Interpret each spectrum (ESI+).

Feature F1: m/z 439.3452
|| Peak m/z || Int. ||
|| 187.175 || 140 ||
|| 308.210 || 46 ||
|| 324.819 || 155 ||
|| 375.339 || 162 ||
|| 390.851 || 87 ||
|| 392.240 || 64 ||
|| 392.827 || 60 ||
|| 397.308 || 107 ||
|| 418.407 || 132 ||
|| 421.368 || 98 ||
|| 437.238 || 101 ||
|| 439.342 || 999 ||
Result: Best ion formula, uncertain: C24H48NaO5+. This ion alone may not settle the call. Elutes at 493 s.

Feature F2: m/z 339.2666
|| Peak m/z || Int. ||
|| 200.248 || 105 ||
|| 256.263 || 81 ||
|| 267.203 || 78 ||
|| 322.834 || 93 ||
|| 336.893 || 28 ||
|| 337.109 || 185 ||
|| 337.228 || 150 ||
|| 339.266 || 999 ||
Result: Best ion formula, uncertain: C22H36NaO+. This ion alone may not settle the call. Elutes at 496 s.

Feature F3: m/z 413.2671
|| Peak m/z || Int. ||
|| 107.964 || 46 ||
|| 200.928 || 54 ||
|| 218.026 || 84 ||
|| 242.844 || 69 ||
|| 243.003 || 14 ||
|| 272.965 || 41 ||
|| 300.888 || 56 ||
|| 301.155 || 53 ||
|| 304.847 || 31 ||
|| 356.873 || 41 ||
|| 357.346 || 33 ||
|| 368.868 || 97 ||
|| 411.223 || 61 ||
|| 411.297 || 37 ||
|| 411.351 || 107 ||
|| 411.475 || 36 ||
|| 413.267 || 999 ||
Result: Composition C24H38NaO4+; not identified further. A better scan would help confirm this. Elutes at 499 s.

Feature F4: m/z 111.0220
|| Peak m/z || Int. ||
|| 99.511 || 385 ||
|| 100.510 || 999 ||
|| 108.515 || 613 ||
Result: Best ion formula, uncertain: C2H8O3P+. A better scan would help confirm this. Elutes at 502 s.

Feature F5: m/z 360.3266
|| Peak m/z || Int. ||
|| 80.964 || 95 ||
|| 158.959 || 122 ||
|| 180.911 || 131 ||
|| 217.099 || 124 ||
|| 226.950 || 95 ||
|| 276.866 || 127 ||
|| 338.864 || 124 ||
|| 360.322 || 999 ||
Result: Best ion formula, uncertain: C22H43NNaO+. This ion alone may not settle the call. Elutes at 503 s.

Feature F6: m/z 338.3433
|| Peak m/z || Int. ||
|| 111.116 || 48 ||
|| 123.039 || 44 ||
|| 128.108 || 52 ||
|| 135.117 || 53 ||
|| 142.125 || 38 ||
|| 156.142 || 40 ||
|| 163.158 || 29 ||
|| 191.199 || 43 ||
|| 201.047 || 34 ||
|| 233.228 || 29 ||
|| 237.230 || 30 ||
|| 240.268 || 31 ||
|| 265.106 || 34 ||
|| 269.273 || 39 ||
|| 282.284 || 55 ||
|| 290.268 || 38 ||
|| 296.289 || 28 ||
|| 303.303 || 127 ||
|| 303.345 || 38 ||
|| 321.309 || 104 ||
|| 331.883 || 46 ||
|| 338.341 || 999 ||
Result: Best ion formula, uncertain: C22H44NO+. Elutes at 504 s.

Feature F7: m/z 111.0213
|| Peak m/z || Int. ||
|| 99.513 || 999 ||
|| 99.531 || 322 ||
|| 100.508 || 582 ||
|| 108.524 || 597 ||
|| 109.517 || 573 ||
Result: Best ion formula, uncertain: C2H8O3P+. A better scan would help confirm this. Some main peaks are unassigned, so the spectrum may be mixed. Elutes at 504 s.

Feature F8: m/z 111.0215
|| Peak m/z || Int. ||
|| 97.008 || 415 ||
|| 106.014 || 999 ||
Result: Best ion formula, uncertain: C2H8O3P+. A better scan would help confirm this. Elutes at 506 s.

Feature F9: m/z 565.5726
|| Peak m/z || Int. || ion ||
|| 81.032 || 112 || C5H5O+ ||
|| 278.901 || 110 ||  ||
|| 281.309 || 106 ||  ||
|| 281.332 || 82 ||  ||
|| 282.276 || 700 || C18H36NO+ ||
|| 283.276 || 88 || C17H35N2O+ ||
|| 288.077 || 133 ||  ||
|| 299.307 || 409 || C18H39N2O+ ||
|| 300.184 || 85 ||  ||
|| 300.304 || 81 ||  ||
|| 309.328 || 270 || C20H41N2+ ||
|| 310.310 || 700 || C20H40NO+ ||
|| 311.314 || 71 ||  ||
|| 316.253 || 81 ||  ||
|| 327.334 || 375 || C20H43N2O+ ||
|| 352.799 || 99 ||  ||
|| 365.003 || 83 ||  ||
|| 378.862 || 83 ||  ||
|| 423.798 || 93 ||  ||
|| 504.852 || 73 ||  ||
|| 529.367 || 72 ||  ||
|| 565.571 || 999 || C36H73N2O2+ precursor ||
Result: [M+H]+ of C36H72N2O2; a weak lead is N-[2-(hexadecanoylamino)ethyl]octadecanamide, CCCCCCCCCCCCCCCCCC(=O)NCCNC(=O)CCCCCCCCCCCCCCC or something close to it. A better scan would help confirm this. (p = 0.65). Elutes at 515 s.
Structure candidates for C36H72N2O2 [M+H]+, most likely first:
  N-[2-(hexadecanoylamino)ethyl]octadecanamide, CCCCCCCCCCCCCCCCCC(=O)NCCNC(=O)CCCCCCCCCCCCCCC (65%)
  other (35%)

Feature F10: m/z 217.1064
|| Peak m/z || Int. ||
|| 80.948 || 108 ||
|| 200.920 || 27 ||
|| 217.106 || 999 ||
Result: Likely inorganic or metal-containing ion. A better scan would help confirm this. (p = 0.78). Elutes at 517 s.

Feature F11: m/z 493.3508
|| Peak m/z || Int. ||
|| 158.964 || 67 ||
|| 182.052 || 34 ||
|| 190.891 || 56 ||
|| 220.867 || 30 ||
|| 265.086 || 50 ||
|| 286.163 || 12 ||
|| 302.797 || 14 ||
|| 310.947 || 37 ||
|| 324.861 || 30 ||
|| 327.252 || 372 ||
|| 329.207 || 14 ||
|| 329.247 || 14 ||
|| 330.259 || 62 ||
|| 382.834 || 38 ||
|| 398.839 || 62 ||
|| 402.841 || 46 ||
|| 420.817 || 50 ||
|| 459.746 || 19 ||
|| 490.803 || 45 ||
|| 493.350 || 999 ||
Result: Best ion formula, uncertain: C27H50NaO6+. Elutes at 524 s.

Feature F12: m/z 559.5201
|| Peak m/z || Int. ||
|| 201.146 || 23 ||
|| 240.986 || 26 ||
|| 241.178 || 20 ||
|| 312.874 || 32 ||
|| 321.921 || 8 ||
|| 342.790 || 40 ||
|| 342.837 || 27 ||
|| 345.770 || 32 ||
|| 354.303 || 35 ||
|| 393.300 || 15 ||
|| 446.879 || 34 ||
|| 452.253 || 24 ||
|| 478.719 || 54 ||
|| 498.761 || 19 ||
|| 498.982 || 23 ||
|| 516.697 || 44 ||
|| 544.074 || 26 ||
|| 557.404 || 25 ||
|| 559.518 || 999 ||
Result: Best ion formula, uncertain: C34H68N2NaO2+. This ion alone may not settle the call. Elutes at 529 s.

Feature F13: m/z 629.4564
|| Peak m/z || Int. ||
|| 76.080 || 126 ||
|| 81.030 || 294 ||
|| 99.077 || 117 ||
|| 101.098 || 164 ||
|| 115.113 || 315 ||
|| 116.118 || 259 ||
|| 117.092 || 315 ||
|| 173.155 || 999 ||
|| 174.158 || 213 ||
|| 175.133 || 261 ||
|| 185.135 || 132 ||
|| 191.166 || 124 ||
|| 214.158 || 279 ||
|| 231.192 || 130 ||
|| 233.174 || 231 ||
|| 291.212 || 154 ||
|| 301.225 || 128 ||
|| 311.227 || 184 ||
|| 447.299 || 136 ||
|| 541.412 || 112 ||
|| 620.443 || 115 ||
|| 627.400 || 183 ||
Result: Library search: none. Formula: undetermined. By mass alone: 116.118 C5H14N3+, 101.098 C6H13O+. Elutes at 531 s.

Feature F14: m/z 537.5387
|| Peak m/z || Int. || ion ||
|| 181.170 || 18 ||  ||
|| 281.077 || 28 ||  ||
|| 281.295 || 214 || C18H37N2+ ||
|| 282.281 || 999 || C18H36NO+ ||
|| 282.934 || 12 ||  ||
|| 283.282 || 188 ||  ||
|| 284.199 || 10 ||  ||
|| 298.870 || 19 ||  ||
|| 299.305 || 179 || C18H39N2O+ ||
|| 300.321 || 21 ||  ||
|| 308.910 || 34 ||  ||
|| 312.285 || 62 ||  ||
|| 365.114 || 27 ||  ||
|| 366.788 || 14 ||  ||
|| 422.793 || 17 ||  ||
|| 470.894 || 18 ||  ||
|| 476.774 || 18 ||  ||
|| 527.995 || 22 ||  ||
|| 534.463 || 63 ||  ||
|| 535.463 || 25 ||  ||
|| 537.534 || 644 || C34H69N2O2+ precursor ||
Result: [M+H]+ of C34H68N2O2; a weak lead is N-[2-(hexadecanoylamino)ethyl]hexadecanamide, CCCCCCCCCCCCCCCC(=O)NCCNC(=O)CCCCCCCCCCCCCCC or something close to it. Class: Fatty Acyls. A better scan would help confirm this. (p = 0.59). Elutes at 532 s.
Structure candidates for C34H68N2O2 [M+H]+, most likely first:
  N-[2-(hexadecanoylamino)ethyl]hexadecanamide, CCCCCCCCCCCCCCCC(=O)NCCNC(=O)CCCCCCCCCCCCCCC (59%)
  other (41%)

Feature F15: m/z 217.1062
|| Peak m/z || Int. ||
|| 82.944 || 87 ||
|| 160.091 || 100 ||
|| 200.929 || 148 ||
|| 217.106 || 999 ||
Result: Likely inorganic or metal-containing ion. A better scan would help confirm this. (p = 0.76). Elutes at 537 s.

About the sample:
Species: Homo sapiens
Mass spectrometer: maXis
Extract: ethanol-water 1:1
Method: C18 reverse phase, ESI positive, maXis
Material: facial skin swab
Clinical group: healthy
Data set: Shiseido skin samples
